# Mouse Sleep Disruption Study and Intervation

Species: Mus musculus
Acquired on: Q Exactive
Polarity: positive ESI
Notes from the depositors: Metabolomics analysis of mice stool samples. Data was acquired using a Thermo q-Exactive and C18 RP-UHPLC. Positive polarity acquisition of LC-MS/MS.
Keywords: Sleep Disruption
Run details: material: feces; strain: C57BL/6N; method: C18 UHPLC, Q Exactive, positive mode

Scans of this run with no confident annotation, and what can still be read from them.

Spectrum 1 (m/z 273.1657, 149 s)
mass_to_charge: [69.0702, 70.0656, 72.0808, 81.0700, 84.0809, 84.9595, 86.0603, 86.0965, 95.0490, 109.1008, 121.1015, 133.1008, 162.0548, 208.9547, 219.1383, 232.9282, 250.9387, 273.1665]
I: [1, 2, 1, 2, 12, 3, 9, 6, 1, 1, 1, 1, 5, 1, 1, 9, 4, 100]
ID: Fragments with one fitting formula: 133.1008 C10H13+, 81.0700 C6H9+, 72.0808 C4H10N+, 70.0656 C4H8N+, 69.0702 C5H9+.

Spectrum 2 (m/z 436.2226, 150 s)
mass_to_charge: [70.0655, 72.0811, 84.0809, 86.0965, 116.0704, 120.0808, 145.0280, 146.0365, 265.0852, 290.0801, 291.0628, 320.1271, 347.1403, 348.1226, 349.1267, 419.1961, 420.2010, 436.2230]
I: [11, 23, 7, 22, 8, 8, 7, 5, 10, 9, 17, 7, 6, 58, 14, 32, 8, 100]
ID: Precursor loses NH3 to 419.1961. Assigned ions: 419.1961 C25H27N2O4+, 348.1226 C21H18NO4+, 86.0965 C5H12N+, 72.0811 C4H10N+. C25H30N3O4+; most likely C25H29N3O4 as [M+H]+. No structure assigned. Confidence 0.89.
Ranked candidates for C25H29N3O4 [M+H]+: Cadabicine, O=C1C=Cc2ccc(O)c(c2)Oc2ccc(cc2)C=CC(=O)NCCCNCCCCN1, p=0.22 | O=C1C=Cc2ccc(cc2)Oc2cc(ccc2O)C=CC(=O)NCCCNCCCCN1 (in silico), p=0.06 | something else, p=0.72

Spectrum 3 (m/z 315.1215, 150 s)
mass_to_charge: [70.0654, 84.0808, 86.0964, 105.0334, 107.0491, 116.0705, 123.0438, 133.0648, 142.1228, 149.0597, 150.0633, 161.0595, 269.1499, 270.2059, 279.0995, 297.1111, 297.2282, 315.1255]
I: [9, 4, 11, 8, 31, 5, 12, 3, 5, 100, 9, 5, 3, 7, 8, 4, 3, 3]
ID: Fragments with one fitting formula: 116.0705 C5H10NO2+, 86.0964 C5H12N+, 70.0654 C4H8N+.

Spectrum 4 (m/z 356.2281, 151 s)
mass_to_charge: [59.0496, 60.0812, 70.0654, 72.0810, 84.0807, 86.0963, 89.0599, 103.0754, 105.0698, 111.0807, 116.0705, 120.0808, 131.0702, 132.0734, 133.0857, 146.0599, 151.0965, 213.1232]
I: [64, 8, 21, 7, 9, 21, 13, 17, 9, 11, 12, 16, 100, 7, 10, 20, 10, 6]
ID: Fragments with one fitting formula: 120.0808 C8H10N+, 89.0599 C4H9O2+, 86.0963 C5H12N+, 70.0654 C4H8N+, 59.0496 C3H7O+. Formula candidates: C15H34NO8+ (93% of fragment height).

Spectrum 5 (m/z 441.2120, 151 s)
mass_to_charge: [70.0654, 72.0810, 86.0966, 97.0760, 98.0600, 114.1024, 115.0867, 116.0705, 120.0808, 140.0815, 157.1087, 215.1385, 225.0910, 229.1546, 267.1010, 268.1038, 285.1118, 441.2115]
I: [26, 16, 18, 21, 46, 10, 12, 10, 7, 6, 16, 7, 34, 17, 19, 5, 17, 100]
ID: Peaks explained: 225.0910 C15H13O2+, 98.0600 C5H8NO+, 97.0760 C5H9N2+, 70.0654 C4H8N+. C23H29N4O5+; most likely C23H28N4O5 as [M+H]+. No structure assigned. Confidence 0.76.
Ranked candidates for C23H28N4O5 [M+H]+: N=C(N)NCCCCNC(=O)C1c2cc(CCC(=O)O)ccc2OC1c1ccc(O)cc1 (in silico), p=0.13 | N=C(N)NCCCCNC(=O)C1C(c2ccc(O)cc2)C(C(=O)O)C1c1ccc(O)cc1 (in silico), p=0.03 | something else, p=0.84

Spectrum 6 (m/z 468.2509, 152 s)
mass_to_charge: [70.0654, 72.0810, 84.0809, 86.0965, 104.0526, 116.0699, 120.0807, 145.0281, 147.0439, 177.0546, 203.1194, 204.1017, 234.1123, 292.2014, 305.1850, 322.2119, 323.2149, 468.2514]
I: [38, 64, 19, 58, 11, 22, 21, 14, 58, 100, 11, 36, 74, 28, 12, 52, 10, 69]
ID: Fragment formulas: 234.1123 C13H16NO3+, 177.0546 C10H9O3+. Tentatively COc1cc(C=CC(=O)N(CCCCN)CCCNC(=O)C=Cc2ccc(O)cc2)ccc1O or a related isomer (C26H33N3O5, [M+H]+). Confidence 0.52.
Ranked candidates for C26H33N3O5 [M+H]+: COc1cc(C=CC(=O)N(CCCCN)CCCNC(=O)C=Cc2ccc(O)cc2)ccc1O, p=0.08 | COc1cc(C=CC(=O)NCCCCNCCCNC(=O)C=Cc2ccc(O)cc2)ccc1O, p=0.07 | COc1cc(C=CC(=O)NCCCN(CCCCN)C(=O)C=Cc2ccc(O)cc2)ccc1O, p=0.06 | COc1cc(C=CC(=O)NCCCNCCCCNC(=O)C=Cc2ccc(O)cc2)ccc1O, p=0.06 | something else, p=0.73

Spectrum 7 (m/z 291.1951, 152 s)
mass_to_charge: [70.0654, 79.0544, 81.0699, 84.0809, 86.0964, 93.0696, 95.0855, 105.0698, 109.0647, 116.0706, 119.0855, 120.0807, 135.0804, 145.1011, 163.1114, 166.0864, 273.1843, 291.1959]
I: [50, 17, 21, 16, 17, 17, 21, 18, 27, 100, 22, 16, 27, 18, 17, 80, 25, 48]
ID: Precursor loses H2O to 273.1843. Fragments with one fitting formula: 119.0855 C9H11+, 105.0698 C8H9+, 95.0855 C7H11+, 81.0699 C6H9+, 70.0654 C4H8N+.

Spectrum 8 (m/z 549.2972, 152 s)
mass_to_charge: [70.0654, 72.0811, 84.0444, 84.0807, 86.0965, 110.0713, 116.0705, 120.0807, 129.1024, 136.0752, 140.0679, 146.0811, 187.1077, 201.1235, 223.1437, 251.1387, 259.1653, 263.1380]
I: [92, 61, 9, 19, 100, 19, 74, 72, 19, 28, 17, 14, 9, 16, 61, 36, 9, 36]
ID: Best ion formula, uncertain: C24H42N6NaO7+. This ion alone may not settle the call. Confidence 0.60.

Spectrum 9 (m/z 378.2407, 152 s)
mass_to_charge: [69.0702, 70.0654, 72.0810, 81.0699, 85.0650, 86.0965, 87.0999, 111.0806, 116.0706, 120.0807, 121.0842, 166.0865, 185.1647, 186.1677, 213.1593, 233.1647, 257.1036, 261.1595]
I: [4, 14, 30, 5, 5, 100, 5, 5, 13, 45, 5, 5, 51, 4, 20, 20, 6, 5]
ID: Assigned ions: 185.1647 C10H21N2O+, 86.0965 C5H12N+. Tentatively Val-Ile-Phe, CCC(C)C(NC(=O)C(N)C(C)C)C(=O)NC(Cc1ccccc1)C(=O)O or a related isomer (C20H31N3O4, [M+H]+). Confidence 0.52.
Ranked candidates for C20H31N3O4 [M+H]+: Val-Leu-Phe, CC(C)CC(NC(=O)C(N)C(C)C)C(=O)NC(Cc1ccccc1)C(=O)O, p=0.19 | Val-Ile-Phe, CCC(C)C(NC(=O)C(N)C(C)C)C(=O)NC(Cc1ccccc1)C(=O)O, p=0.08 | something else, p=0.73

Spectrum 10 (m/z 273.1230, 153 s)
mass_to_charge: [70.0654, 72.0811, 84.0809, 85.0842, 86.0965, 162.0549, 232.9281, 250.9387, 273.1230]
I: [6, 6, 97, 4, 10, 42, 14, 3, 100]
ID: Assigned ions: 162.0549 C9H8NO2+, 84.0809 C5H10N+. Best ion formula, uncertain: C15H17N2O3+. Confidence 0.73.

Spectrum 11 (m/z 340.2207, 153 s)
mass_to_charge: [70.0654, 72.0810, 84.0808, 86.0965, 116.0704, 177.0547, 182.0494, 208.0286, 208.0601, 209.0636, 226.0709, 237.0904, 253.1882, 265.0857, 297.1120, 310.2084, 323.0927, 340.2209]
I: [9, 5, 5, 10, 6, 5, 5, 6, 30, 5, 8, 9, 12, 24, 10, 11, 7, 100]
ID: Fragments with one fitting formula: 116.0704 C5H10NO2+, 86.0965 C5H12N+, 84.0808 C5H10N+, 72.0810 C4H10N+, 70.0654 C4H8N+.

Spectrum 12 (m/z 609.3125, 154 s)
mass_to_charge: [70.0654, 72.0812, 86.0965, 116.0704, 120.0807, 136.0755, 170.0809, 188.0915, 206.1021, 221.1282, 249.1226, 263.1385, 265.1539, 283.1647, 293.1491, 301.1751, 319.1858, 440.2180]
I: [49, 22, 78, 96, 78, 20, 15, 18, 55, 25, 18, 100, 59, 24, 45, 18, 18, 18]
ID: Main product ions: 265.1539 C14H21N2O3+, 263.1385 C14H19N2O3+, 206.1021 C8H16NO5+, 120.0807 C8H10N+, 116.0704 C5H10NO2+, 86.0965 C5H12N+. C29H45N4O10+; most likely C29H44N4O10 as [M+H]+. No structure assigned. Likely class: Carboxylic acids and derivatives. Confidence 0.90.

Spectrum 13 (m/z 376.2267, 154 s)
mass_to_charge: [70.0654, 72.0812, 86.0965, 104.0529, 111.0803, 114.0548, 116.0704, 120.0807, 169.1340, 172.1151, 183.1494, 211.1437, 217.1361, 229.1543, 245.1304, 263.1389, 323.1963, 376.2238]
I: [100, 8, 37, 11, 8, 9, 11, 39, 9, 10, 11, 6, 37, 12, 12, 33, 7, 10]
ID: Fragments with one fitting formula: 120.0807 C8H10N+, 116.0704 C5H10NO2+, 114.0548 C5H8NO2+, 86.0965 C5H12N+, 70.0654 C4H8N+. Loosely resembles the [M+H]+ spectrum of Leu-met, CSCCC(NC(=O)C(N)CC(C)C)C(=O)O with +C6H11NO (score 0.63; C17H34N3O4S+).

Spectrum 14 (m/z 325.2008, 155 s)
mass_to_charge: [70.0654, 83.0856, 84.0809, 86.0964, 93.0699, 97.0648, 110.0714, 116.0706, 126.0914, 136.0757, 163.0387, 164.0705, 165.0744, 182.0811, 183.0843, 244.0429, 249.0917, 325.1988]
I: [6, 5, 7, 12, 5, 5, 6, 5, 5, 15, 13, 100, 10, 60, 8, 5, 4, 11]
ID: Fragments with one fitting formula: 86.0964 C5H12N+, 84.0809 C5H10N+, 83.0856 C6H11+, 70.0654 C4H8N+.

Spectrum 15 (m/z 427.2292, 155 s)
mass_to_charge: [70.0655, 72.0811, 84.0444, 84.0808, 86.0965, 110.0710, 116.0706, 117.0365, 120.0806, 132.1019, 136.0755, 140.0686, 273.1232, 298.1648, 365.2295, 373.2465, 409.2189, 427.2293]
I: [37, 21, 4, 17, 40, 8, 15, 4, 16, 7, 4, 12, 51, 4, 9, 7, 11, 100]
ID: Precursor loses H2O to 409.2189. Fragments with one fitting formula: 120.0806 C8H10N+, 86.0965 C5H12N+, 84.0808 C5H10N+, 72.0811 C4H10N+, 70.0655 C4H8N+.
